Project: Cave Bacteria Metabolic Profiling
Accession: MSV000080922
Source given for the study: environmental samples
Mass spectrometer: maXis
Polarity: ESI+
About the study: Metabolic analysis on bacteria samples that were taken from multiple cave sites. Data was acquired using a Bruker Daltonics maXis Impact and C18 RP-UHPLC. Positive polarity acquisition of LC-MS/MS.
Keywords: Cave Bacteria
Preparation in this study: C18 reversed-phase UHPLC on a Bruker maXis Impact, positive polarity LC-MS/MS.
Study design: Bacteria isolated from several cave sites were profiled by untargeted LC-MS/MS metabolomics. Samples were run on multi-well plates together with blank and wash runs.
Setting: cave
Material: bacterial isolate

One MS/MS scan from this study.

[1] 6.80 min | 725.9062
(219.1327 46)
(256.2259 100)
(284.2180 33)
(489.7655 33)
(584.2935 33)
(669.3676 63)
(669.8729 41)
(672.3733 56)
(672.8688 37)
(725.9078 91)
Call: No confident match or formula.
